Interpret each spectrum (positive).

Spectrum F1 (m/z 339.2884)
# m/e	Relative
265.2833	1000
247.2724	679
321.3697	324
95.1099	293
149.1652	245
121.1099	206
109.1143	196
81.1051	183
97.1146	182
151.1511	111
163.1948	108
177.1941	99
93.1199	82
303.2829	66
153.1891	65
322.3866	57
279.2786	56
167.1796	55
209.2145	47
Best ion formula, uncertain: C21H39O3+. A better scan would help confirm this. Some main peaks are unassigned, so the spectrum may be mixed. Elutes at 1346 s.

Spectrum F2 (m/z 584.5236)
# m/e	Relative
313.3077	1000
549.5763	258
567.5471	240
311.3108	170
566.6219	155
Best ion formula, uncertain: C35H70NO5+. A better scan would help confirm this. Elutes at 1349 s.

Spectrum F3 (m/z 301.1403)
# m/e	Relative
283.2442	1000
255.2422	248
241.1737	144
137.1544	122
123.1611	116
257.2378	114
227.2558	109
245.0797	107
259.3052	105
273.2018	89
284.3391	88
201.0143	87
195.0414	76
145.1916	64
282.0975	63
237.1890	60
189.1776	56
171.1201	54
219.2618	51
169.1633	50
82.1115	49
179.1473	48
Best ion formula, uncertain: C16H22NaO4+. Some main peaks are unassigned, so the spectrum may be mixed. Elutes at 1366 s.

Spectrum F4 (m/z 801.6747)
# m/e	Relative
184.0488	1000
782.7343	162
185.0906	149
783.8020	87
Best ion formula, uncertain: C46H92N2O6P+. The selected precursor is its M+2 isotope peak. Confidence 0.54. Elutes at 1368 s.

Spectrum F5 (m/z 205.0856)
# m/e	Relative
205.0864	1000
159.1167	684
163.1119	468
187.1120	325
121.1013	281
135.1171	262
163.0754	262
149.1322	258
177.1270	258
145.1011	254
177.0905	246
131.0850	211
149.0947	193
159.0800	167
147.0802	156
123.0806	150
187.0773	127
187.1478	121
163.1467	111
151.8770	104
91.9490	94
Best ion formula, uncertain: C12H13O3+. A better scan would help confirm this. Elutes at 1309 s.

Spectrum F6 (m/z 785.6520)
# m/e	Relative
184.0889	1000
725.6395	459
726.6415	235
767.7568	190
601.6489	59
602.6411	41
Probably SM 40:2;O2, C45H89N2O6P, as [M+H]+. Confidence 0.81. Elutes at 1329 s.

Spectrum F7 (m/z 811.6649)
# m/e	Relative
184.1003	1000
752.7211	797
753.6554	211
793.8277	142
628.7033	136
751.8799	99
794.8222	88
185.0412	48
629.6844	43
Best ion formula, uncertain: C47H92N2O6P+. A better scan would help confirm this. Elutes at 1339 s.

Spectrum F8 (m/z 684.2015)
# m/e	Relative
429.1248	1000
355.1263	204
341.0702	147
Likely siloxane background ion. A better scan would help confirm this. Confidence 0.93. Elutes at 1312 s.

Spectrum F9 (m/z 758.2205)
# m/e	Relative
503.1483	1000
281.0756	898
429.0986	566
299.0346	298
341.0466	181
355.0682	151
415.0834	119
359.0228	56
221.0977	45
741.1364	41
Likely siloxane background ion. A better scan would help confirm this. Confidence 0.93. Elutes at 1374 s.

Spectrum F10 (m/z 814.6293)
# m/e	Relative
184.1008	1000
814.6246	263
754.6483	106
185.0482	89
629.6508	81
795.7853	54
C46H89NO8P+; most likely C46H88NO8P as [M+H]+. No structure assigned. Likely class: Glycerophospholipids. A better scan would help confirm this. Confidence 0.93. Elutes at 1339 s.

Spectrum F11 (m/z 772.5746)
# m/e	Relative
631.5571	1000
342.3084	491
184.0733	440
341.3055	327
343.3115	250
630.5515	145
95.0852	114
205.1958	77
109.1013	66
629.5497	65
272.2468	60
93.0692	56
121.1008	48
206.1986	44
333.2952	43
Best ion formula, uncertain: C43H81NO8P+. Likely class: Glycerophospholipids. The selected precursor is its M+2 isotope peak. Confidence 0.89. Elutes at 1336 s.

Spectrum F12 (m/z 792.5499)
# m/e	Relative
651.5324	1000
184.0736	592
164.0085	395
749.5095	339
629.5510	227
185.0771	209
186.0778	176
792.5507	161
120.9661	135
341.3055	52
Best ion formula, uncertain: C43H80NNaO8P+. Likely class: Glycerophospholipids. Confidence 0.82. Elutes at 1337 s.
Peaks:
- 164.0085 C2H8NNaO4P+
- 341.3055 C21H41O3+
- 629.5510 C41H73O4+
- 749.5095 C41H75NaO8P+
- 792.5507 C43H80NNaO8P+ precursor

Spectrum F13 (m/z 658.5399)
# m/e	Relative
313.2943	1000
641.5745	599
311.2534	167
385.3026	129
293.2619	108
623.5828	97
Composition C41H72NO5+; not identified further. A better scan would help confirm this. Some main peaks are unassigned, so the spectrum may be mixed. Elutes at 1319 s.

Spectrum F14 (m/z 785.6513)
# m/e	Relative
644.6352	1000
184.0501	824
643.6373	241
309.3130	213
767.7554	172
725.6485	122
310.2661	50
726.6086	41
Probably PE-Cer 43:2;O2, C45H89N2O6P, as [M+H]+. Confidence 0.73. Elutes at 1371 s.
Peaks:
- 643.6373 C44H83O2+
- 644.6352 C43H82NO2+

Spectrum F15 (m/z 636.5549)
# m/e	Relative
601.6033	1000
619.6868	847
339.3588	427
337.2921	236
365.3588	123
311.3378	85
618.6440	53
Composition C39H74NO5+; not identified further. A better scan would help confirm this. Some main peaks are unassigned, so the spectrum may be mixed. Elutes at 1365 s.

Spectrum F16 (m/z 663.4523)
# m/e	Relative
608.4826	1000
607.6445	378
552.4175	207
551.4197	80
Composition C42H64O4P+; not identified further. A better scan would help confirm this. Elutes at 1311 s.

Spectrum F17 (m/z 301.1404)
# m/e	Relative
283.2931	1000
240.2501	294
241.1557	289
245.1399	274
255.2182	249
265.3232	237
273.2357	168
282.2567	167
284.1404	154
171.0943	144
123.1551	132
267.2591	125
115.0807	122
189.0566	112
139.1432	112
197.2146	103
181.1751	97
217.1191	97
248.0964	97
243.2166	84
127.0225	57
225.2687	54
Best ion formula, uncertain: C16H22NaO4+. Some main peaks are unassigned, so the spectrum may be mixed. Elutes at 1327 s.

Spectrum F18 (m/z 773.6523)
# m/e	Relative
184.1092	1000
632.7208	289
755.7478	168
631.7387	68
Probably PE-Cer 42:1;O2, C44H89N2O6P, as [M+H]+. A better scan would help confirm this. Confidence 0.73. Elutes at 1371 s.
Peaks:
- 184.1092 C6H19NO3P+

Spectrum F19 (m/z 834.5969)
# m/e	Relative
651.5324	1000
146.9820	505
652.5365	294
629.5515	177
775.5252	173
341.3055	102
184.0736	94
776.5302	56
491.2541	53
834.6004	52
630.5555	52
Best ion formula, uncertain: C46H86NNaO8P+. Likely class: Glycerophospholipids. Confidence 0.59. Elutes at 1319 s.
Peaks:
- 146.9820 C2H5NaO4P+
- 341.3055 C21H41O3+
- 491.2541 C25H41NaO6P+
- 629.5515 C41H73O4+
- 775.5252 C43H77NaO8P+
- 834.6004 C46H86NNaO8P+ precursor

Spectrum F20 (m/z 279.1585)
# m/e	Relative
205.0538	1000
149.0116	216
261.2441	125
Composition C16H23O4+; not identified further. A better scan would help confirm this. Some main peaks are unassigned, so the spectrum may be mixed. Elutes at 1340 s.

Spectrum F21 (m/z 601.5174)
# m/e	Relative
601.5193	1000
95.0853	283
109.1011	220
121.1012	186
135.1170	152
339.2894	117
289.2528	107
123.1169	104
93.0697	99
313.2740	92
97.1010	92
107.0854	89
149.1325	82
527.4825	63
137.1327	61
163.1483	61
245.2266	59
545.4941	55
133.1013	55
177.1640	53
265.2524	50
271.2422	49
C39H69O4+; most likely C39H70O5 as [M+H-H2O]+. No structure assigned. Confidence 0.83. Elutes at 1372 s.
Peaks:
- 93.0697 C7H9+
- 95.0853 C7H11+
- 97.1010 C7H13+
- 107.0854 C8H11+
- 109.1011 C8H13+
- 121.1012 C9H13+
- 123.1169 C9H15+
- 133.1013 C10H13+
- 135.1170 C10H15+
- 137.1327 C10H17+
- 149.1325 C11H17+
- 163.1483 C12H19+
- 177.1640 C13H21+
- 245.2266 C18H29+
- 265.2524 C18H33O+
- 271.2422 C20H31+
- 289.2528 C20H33O+
- 313.2740 C19H37O3+
- 339.2894 C21H39O3+
- 527.4825 C36H63O2+
- 545.4941 C36H65O3+
- 601.5193 C39H69O4+ precursor

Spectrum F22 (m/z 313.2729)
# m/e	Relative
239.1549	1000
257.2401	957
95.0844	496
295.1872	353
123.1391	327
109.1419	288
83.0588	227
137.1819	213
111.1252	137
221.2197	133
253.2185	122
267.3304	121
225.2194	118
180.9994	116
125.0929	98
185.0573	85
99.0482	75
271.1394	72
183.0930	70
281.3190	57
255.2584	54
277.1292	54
Composition C19H37O3+; not identified further. A better scan would help confirm this. Some main peaks are unassigned, so the spectrum may be mixed. Elutes at 1358 s.

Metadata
Organism: Homo sapiens
MS platform: LTQ Orbitrap Velos
Run details: method: lipidomics LC-MS/MS positive mode, LTQ Orbitrap Velos; material: hepatocarcinoma cell line cells; treatment: mock infection (no virus); extract: chloroform/methanol lipid phase (MPLEx); time: 24 h
Title: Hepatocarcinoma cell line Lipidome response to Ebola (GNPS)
